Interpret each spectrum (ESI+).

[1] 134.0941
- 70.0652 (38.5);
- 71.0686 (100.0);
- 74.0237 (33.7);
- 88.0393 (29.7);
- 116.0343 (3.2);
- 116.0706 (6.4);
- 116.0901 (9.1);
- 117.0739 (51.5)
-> Fragments with one fitting formula: 88.0393 C3H6NO2+, 74.0237 C2H4NO2+, 70.0652 C4H8N+. RT 6.6 min.

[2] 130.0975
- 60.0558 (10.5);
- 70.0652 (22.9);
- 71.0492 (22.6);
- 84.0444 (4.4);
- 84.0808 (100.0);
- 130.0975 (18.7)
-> Ion formula C5H12N3O+; adduct and structure open. Possibly formed in the source. RT 6.5 min.

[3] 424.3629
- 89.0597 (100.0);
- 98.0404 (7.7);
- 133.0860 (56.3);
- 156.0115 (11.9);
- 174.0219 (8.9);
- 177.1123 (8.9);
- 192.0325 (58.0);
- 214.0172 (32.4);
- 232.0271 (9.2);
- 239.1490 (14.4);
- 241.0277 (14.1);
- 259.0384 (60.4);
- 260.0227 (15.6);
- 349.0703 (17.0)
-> [M+NH4]+ of C22H46O6; a weak lead is Laureth-5, CCCCCCCCCCCCOCCOCCOCCOCCOCCO or something close to it. Some main peaks are unassigned, so the spectrum may be mixed. RT 6.8 min.

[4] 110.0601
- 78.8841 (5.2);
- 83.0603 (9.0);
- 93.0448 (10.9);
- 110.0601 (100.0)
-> Best ion formula, uncertain: C6H8NO+. RT 6.8 min.

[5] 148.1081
- 60.0559 (9.7);
- 62.9860 (5.1);
- 67.0851 (5.8);
- 70.0652 (53.7) C4H8N+ loss of CH6N2O2;
- 71.0492 (14.1) C4H7O+ loss of CH7N3O;
- 84.0444 (21.4) C4H6NO+ loss of CH8N2O;
- 88.0757 (10.0) C4H10NO+ loss of CH4N2O;
- 102.0551 (10.9) C4H8NO2+ loss of CH6N2;
- 106.9046 (100.0);
- 112.0868 (12.8) C5H10N3+ loss of 2 H2O;
- 130.0500 (9.1);
- 130.0976 (75.5) C5H12N3O+ loss of H2O;
- 148.1082 (5.4) precursor
-> Ion formula C5H14N3O2+; adduct and structure open. Estimated probability 1.00. RT 6.4 min.

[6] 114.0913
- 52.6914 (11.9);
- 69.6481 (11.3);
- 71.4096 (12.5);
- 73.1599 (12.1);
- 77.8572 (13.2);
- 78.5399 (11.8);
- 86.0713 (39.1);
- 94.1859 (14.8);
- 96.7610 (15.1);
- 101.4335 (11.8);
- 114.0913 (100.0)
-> Ion formula C6H12NO+; adduct and structure open. A better scan would help confirm this. RT 6.8 min.

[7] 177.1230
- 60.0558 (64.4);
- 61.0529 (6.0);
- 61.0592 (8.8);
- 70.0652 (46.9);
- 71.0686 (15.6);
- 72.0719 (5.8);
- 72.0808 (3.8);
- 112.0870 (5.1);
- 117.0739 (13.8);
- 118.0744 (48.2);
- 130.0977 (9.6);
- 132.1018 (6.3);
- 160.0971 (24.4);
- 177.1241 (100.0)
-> Precursor loses NH3 to 160.0971. Fragments with one fitting formula: 160.0971 C7H14NO3+, 132.1018 C6H14NO2+, 130.0977 C5H12N3O+, 112.0870 C5H10N3+, 72.0808 C4H10N+, 70.0652 C4H8N+. RT 6.4 min.

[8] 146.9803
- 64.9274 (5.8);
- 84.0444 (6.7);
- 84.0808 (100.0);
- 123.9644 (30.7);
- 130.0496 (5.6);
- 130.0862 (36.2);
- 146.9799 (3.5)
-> Unassigned. RT 6.6 min.

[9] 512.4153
- 57.0700 (4.5) C4H9+;
- 81.0863 (3.8);
- 87.0440 (5.2) C4H7O2+;
- 89.0597 (100.0) C4H9O2+;
- 123.0339 (3.3);
- 133.0860 (70.6) C6H13O3+;
- 177.1122 (13.7) C8H17O4+;
- 196.8782 (3.1);
- 442.3695 (3.3)
-> [M+NH4]+ of C26H54O8; a weak lead is Dodecylheptaglycol, CCCCCCCCCCCCOCCOCCOCCOCCOCCOCCOCCO or something close to it. Likely class: Organooxygen compounds. Estimated probability 0.52. RT 6.5 min.
Structure candidates for C26H54O8 [M+NH4]+, most likely first: Dodecylheptaglycol, CCCCCCCCCCCCOCCOCCOCCOCCOCCOCCOCCO (0.34); other (0.66)

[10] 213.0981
- 88.0758 (3.3);
- 110.0713 (100.0) C5H8N3+ loss of C3H5NO3;
- 138.0661 (3.7);
- 195.0878 (5.6) C8H11N4O2+ loss of H2O;
- 213.0990 (19.2) precursor
-> [M+H]+ of C8H12N4O3; a weak lead is Histidylglycine, NC(Cc1c[nH]cn1)C(=O)NCC(=O)O or something close to it. Likely class: Carboxylic acids and derivatives. Estimated probability 0.68. RT 6.5 min.
Structure candidates for C8H12N4O3 [M+H]+, most likely first: Histidylglycine, NC(Cc1c[nH]cn1)C(=O)NCC(=O)O (0.68); other (0.32)

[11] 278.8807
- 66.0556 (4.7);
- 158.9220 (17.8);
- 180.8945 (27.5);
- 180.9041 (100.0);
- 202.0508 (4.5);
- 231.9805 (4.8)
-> Likely inorganic or metal-containing ion. Estimated probability 0.65. RT 6.8 min.

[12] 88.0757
- 58.0654 (3.7);
- 70.0652 (17.7) C4H8N+ loss of H2O;
- 71.0492 (100.0) C4H7O+ loss of NH3;
- 73.1058 (3.2);
- 84.8842 (3.4);
- 88.0757 (41.8) precursor
-> [M+H]+ of C4H9NO, probably 4-Aminobutanal, NCCCC=O. Estimated probability 0.73. RT 6.6 min.
Structure candidates for C4H9NO [M+H]+, most likely first: 4-Aminobutanal, NCCCC=O (0.73); Butyramide, CCCC(N)=O (0.04); other (0.23)

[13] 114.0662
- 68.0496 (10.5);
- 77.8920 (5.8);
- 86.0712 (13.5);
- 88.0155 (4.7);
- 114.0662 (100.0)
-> Likely formula C4H7N3O ([M+H]+, ion C4H8N3O+). RT 6.5 min.

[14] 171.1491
- 65.0890 (5.0);
- 68.0714 (5.1);
- 72.0444 (25.5) C3H6NO+ loss of C6H13N;
- 74.0789 (5.1);
- 83.0856 (5.8) C6H11+ loss of C3H8N2O;
- 84.9598 (7.8);
- 88.9526 (7.4);
- 89.0709 (53.2) C3H9N2O+ loss of C6H10;
- 130.0501 (5.5);
- 171.1493 (100.0) precursor
-> [M+H]+ of C9H18N2O; a weak lead is 3-Cyclohexyl-1,1-dimethylurea, CN(C)C(=O)NC1CCCCC1 or something close to it. Estimated probability 0.55. RT 6.8 min.
Structure candidates for C9H18N2O [M+H]+, most likely first: 3-Cyclohexyl-1,1-dimethylurea, CN(C)C(=O)NC1CCCCC1 (0.32); other (0.68)

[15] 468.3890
- 59.9117 (3.3);
- 71.0855 (4.1) C5H11+;
- 89.0597 (100.0);
- 105.8794 (3.5);
- 133.0859 (76.5);
- 177.1120 (19.0);
- 195.1227 (4.4) C8H19O5+;
- 215.0505 (4.0);
- 239.1483 (5.2) C10H23O6+;
- 283.1754 (10.0) C12H27O7+ loss of C12H27N;
- 303.2162 (3.9);
- 340.9029 (3.5);
- 442.4821 (4.0)
-> Likely formula C24H50O7 ([M+NH4]+, ion C24H54NO7+). Likely class: Organooxygen compounds. Estimated probability 0.88. RT 6.8 min.
Structure candidates for C24H50O7 [M+NH4]+, most likely first: Hexaethylene glycol monododecyl ether, CCCCCCCCCCCCOCCOCCOCCOCCOCCOCCO (0.09); CCCCCCCCCCC(C)OCCOCCOCCOCCOCCOCCO (in silico) (0.05); CCCCCCCC(CCCC)OCCOCCOCCOCCOCCOCCO (0.04); other (0.82)

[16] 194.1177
- 54.2087 (2.2);
- 54.8308 (2.2);
- 58.0654 (12.5) C3H8N+ loss of C8H8O2;
- 60.6843 (2.1);
- 61.0955 (2.3);
- 66.7068 (2.3);
- 74.8526 (2.3);
- 87.4211 (2.2);
- 131.5397 (2.5);
- 135.0441 (33.3) C8H7O2+ loss of C3H9N;
- 149.6930 (2.5);
- 194.1178 (100.0) precursor
-> [M]+ of C11H16NO2; a weak lead is (4-carboxyphenyl)methyl-trimethylazanium, C[N+](C)(C)Cc1ccc(C(=O)O)cc1 or something close to it. Estimated probability 0.52. RT 6.6 min.
Structure candidates for C11H16NO2 [M]+, most likely first: (4-carboxyphenyl)methyl-trimethylazanium, C[N+](C)(C)Cc1ccc(C(=O)O)cc1 (0.35); (3-carboxyphenyl)methyl-trimethylazanium, C[N+](C)(C)Cc1cccc(C(=O)O)c1 (0.06); other (0.59)

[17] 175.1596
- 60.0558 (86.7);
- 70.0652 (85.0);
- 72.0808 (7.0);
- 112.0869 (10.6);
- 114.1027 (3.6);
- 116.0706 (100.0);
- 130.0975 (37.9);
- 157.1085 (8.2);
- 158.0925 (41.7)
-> Unassigned. RT 6.4 min.

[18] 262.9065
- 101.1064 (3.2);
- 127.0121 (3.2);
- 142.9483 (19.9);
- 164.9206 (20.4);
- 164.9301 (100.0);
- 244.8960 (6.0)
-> Likely inorganic or metal-containing ion. Estimated probability 0.80. RT 6.9 min.

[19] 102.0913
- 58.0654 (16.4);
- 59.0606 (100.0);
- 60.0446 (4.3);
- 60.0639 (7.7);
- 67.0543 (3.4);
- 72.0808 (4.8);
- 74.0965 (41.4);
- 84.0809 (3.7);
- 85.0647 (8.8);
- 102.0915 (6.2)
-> Ion formula C5H12NO+; adduct and structure open. RT 6.7 min.

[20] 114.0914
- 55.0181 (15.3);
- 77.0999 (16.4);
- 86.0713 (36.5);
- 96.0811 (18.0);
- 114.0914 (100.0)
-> Likely formula C6H11NO ([M+H]+, ion C6H12NO+). RT 6.6 min.

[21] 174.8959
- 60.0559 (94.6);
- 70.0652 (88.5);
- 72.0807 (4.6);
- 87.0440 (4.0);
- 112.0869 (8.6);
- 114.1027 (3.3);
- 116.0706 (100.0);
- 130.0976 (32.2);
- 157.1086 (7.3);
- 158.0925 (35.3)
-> No annotation. RT 6.8 min.

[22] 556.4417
- 57.0702 (3.6);
- 85.1126 (3.9);
- 87.0441 (4.6) C4H7O2+;
- 89.0597 (100.0) C4H9O2+;
- 133.0860 (75.4) C6H13O3+;
- 149.0345 (3.0);
- 151.8614 (3.3);
- 175.0617 (3.3);
- 177.1123 (15.6) C8H17O4+;
- 303.2134 (5.8);
- 407.9235 (3.2);
- 430.5179 (3.2);
- 481.7036 (3.4)
-> [M+NH4]+ of C28H58O9; a weak lead is Octaethylene glycol monododecyl ether, CCCCCCCCCCCCOCCOCCOCCOCCOCCOCCOCCOCCO or something close to it. Likely class: Organooxygen compounds. Estimated probability 0.52. RT 6.6 min.
Structure candidates for C28H58O9 [M+NH4]+, most likely first: Octaethylene glycol monododecyl ether, CCCCCCCCCCCCOCCOCCOCCOCCOCCOCCOCCOCCO (0.41); other (0.59)

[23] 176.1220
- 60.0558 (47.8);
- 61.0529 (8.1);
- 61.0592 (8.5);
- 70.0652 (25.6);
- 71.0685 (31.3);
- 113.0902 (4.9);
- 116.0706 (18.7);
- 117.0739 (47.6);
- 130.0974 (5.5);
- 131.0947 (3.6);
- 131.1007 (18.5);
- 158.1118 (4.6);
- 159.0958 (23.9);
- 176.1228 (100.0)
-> Ion formula C6H15N4O2+; adduct and structure open. The selected precursor is its M+1 isotope peak. RT 6.4 min.

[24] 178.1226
- 50.9117 (6.6);
- 58.0653 (13.3) C3H8N+ loss of C8H8O;
- 61.0049 (5.2);
- 88.0218 (7.3);
- 119.0491 (28.1) C8H7O+ loss of C3H9N;
- 136.8284 (5.3);
- 148.9436 (5.6);
- 172.9528 (7.5);
- 178.1227 (100.0) precursor
-> Likely formula C11H15NO ([M+H]+, ion C11H16NO+). A better scan would help confirm this. Estimated probability 0.88. RT 6.8 min.

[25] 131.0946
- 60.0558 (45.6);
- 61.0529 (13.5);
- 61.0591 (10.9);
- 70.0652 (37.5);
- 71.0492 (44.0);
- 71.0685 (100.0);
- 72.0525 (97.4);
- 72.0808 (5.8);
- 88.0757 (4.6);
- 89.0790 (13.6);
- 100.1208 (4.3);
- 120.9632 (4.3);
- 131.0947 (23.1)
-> Fragments with one fitting formula: 72.0808 C4H10N+, 71.0492 C4H7O+, 70.0652 C4H8N+. RT 6.4 min.

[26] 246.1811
- 60.0809 (12.2) C3H10N+ loss of C8H14N2O3;
- 70.0651 (9.6) C4H8N+ loss of C7H16N2O3;
- 84.0808 (100.0) C5H10N+ loss of C6H14N2O3;
- 175.1189 (5.1);
- 187.1078 (55.5) C8H15N2O3+ loss of C3H9N;
- 229.1298 (8.1);
- 246.1809 (36.5) precursor
-> Best ion formula, uncertain: C11H24N3O3+. Likely class: Carboxylic acids and derivatives. Estimated probability 0.69. RT 6.6 min.

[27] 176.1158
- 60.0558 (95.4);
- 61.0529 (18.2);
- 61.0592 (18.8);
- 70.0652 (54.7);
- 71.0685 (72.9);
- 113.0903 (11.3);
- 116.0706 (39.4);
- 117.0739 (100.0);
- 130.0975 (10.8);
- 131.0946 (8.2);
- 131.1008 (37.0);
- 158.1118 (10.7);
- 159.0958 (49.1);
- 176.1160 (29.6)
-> Fragments with one fitting formula: 130.0975 C5H12N3O+, 116.0706 C5H10NO2+, 70.0652 C4H8N+. RT 6.4 min.

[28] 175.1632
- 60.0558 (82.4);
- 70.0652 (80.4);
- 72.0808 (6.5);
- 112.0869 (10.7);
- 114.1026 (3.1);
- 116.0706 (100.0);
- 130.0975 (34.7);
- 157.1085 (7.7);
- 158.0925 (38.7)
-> Not annotated. RT 6.4 min.

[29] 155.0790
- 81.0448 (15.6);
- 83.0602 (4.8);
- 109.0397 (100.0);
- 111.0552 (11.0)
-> Fragments with one fitting formula: 111.0552 C5H7N2O+, 109.0397 C5H5N2O+, 81.0448 C4H5N2+. RT 6.6 min.

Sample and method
Source: Komagataella phaffii
Instrument: Q Exactive HF
This injection: carbon isotope: 12C (unlabelled); method: HILIC BEH Amide, positive mode, ddMS2, Q Exactive HF
Data set: Komagataella phaffii metabolites BEH Amide 10mM HCOONH4 15min
